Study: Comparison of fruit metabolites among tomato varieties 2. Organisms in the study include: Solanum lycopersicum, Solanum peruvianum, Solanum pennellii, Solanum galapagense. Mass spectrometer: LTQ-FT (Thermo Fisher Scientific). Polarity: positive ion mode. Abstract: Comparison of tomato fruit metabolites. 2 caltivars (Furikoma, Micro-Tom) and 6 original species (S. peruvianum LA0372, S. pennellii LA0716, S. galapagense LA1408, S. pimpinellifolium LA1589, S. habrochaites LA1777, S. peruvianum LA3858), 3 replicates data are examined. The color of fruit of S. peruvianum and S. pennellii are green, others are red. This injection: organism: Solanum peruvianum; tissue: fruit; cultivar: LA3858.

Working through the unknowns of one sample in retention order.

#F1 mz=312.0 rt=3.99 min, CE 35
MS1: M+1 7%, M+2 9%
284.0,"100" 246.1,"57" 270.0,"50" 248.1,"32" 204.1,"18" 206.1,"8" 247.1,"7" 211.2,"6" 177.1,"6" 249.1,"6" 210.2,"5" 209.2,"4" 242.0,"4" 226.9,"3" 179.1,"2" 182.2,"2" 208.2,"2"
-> Reads as inorganic or metal-containing ion. This scan alone may not settle the call.

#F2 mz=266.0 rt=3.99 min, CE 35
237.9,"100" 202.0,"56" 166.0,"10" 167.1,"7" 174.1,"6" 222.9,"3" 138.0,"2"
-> Reads as inorganic or metal-containing ion. This scan alone may not settle the call.

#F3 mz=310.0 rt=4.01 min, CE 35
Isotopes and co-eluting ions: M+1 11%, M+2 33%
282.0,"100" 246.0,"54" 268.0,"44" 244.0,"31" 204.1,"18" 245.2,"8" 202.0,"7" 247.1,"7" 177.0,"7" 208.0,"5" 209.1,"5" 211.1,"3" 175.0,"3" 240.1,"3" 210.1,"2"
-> Reads as inorganic or metal-containing ion. This scan alone may not settle the call.

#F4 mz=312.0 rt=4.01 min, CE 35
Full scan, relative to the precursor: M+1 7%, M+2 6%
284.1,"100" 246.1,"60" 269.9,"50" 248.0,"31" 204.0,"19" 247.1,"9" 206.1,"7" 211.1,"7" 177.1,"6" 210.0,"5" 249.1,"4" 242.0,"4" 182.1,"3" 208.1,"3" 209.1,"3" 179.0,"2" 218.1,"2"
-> Reads as inorganic or metal-containing ion. This scan alone may not settle the call.

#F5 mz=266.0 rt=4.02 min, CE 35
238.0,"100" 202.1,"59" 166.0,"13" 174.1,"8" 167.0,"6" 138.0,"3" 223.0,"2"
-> Reads as inorganic or metal-containing ion. This scan alone may not settle the call.

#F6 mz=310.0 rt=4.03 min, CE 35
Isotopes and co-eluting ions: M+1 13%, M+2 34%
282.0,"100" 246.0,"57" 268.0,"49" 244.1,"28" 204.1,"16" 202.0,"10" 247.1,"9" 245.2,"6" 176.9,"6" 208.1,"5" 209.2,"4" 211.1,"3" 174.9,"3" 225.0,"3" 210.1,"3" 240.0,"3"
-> Reads as inorganic or metal-containing ion. This scan alone may not settle the call.

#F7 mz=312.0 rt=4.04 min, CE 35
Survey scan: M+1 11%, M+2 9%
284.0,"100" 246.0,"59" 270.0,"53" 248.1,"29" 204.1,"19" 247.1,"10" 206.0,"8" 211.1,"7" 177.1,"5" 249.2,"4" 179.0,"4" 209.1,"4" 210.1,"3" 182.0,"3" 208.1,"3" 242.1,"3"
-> Reads as inorganic or metal-containing ion. This scan alone may not settle the call.

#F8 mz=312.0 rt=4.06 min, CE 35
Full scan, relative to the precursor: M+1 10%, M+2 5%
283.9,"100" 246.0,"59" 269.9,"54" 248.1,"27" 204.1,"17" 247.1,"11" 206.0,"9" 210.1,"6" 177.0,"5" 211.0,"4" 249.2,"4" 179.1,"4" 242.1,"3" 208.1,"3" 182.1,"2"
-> Reads as inorganic or metal-containing ion. This scan alone may not settle the call.

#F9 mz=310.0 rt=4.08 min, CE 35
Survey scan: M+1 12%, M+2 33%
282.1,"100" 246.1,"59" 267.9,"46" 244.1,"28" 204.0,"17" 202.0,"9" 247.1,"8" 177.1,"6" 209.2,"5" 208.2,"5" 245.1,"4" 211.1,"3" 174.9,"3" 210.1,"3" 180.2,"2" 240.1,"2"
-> Reads as inorganic or metal-containing ion. This scan alone may not settle the call.

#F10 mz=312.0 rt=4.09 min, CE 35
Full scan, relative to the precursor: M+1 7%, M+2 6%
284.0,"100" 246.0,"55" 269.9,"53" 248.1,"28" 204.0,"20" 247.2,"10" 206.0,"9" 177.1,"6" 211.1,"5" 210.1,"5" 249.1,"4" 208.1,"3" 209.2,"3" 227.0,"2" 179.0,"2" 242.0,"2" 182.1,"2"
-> Reads as inorganic or metal-containing ion. This scan alone may not settle the call.

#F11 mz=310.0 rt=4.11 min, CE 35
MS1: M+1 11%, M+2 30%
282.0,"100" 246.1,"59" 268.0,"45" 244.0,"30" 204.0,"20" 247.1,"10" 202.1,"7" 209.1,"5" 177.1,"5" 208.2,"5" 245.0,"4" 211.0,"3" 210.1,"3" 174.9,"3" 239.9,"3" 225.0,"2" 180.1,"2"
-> Reads as inorganic or metal-containing ion. This scan alone may not settle the call.

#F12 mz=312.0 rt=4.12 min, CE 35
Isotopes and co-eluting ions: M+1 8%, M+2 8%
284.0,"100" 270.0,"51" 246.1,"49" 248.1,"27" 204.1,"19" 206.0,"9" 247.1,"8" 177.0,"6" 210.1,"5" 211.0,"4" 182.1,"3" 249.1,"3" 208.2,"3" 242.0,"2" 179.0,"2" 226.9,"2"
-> Reads as inorganic or metal-containing ion. This scan alone may not settle the call.

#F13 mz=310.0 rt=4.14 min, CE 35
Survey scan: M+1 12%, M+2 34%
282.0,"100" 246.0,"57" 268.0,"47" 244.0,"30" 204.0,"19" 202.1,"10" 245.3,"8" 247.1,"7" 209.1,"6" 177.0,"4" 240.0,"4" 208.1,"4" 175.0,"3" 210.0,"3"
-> Reads as inorganic or metal-containing ion. This scan alone may not settle the call.

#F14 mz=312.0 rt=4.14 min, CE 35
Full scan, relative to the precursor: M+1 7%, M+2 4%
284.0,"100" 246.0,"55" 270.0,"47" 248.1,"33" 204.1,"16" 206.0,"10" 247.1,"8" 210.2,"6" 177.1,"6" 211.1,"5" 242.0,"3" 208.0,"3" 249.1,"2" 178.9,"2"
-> Reads as inorganic or metal-containing ion. This scan alone may not settle the call.

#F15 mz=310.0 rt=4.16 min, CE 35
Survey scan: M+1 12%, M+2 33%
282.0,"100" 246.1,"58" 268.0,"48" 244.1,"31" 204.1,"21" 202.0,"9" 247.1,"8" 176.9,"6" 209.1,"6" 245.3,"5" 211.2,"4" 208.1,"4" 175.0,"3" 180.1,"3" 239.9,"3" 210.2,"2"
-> Reads as inorganic or metal-containing ion. This scan alone may not settle the call.

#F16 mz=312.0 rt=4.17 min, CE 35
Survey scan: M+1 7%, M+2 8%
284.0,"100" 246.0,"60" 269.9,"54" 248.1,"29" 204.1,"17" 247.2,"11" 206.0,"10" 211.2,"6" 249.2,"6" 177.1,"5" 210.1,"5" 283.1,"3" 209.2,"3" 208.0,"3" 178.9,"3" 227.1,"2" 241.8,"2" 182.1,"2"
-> Reads as inorganic or metal-containing ion. This scan alone may not settle the call.

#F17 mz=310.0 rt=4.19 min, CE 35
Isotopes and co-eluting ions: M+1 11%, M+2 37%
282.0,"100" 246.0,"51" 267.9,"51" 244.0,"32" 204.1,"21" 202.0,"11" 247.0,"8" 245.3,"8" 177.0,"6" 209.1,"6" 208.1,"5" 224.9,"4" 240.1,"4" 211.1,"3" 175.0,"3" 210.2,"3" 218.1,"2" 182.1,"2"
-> Reads as inorganic or metal-containing ion. This scan alone may not settle the call.

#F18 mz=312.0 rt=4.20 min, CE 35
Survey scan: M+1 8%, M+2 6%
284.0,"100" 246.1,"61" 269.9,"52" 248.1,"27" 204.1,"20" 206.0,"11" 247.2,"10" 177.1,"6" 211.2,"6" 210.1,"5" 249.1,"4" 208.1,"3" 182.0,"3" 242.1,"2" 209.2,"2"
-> Reads as inorganic or metal-containing ion. This scan alone may not settle the call.

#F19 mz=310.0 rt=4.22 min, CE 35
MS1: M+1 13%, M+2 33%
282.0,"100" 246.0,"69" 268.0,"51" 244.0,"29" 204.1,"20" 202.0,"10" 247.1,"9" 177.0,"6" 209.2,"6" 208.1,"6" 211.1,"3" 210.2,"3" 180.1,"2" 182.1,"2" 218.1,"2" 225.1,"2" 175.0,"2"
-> Reads as inorganic or metal-containing ion. This scan alone may not settle the call.

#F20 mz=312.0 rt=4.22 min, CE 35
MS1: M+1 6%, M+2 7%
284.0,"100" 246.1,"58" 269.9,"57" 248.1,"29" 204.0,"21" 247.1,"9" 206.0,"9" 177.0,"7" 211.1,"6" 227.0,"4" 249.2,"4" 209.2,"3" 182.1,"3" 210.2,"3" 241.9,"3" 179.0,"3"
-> Reads as inorganic or metal-containing ion. This scan alone may not settle the call.

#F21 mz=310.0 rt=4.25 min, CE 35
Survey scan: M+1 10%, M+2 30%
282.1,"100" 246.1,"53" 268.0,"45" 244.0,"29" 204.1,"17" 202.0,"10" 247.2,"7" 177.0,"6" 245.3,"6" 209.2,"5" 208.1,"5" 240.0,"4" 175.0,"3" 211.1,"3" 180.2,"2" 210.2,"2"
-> Reads as inorganic or metal-containing ion. This scan alone may not settle the call.

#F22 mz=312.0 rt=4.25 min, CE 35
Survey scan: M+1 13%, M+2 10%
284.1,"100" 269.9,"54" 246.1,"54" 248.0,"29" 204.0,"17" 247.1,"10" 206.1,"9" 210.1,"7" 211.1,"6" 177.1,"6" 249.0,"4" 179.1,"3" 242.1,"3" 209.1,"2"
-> Reads as inorganic or metal-containing ion. This scan alone may not settle the call.

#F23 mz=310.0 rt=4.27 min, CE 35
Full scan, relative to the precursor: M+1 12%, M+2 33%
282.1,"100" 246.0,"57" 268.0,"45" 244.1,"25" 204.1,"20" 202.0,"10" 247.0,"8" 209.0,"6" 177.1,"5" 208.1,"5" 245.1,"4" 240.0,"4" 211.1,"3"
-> Reads as inorganic or metal-containing ion. This scan alone may not settle the call.

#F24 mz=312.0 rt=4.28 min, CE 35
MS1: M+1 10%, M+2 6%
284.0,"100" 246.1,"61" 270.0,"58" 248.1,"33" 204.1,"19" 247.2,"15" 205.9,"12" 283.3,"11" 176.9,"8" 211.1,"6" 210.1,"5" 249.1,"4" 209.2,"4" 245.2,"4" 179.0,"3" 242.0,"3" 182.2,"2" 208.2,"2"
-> Reads as inorganic or metal-containing ion. This scan alone may not settle the call.

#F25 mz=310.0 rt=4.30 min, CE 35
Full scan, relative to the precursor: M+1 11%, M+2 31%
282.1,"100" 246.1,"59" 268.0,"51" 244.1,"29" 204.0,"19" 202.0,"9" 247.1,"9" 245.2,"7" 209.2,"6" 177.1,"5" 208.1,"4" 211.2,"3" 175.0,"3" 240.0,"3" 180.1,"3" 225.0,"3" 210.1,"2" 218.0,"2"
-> Reads as inorganic or metal-containing ion. This scan alone may not settle the call.
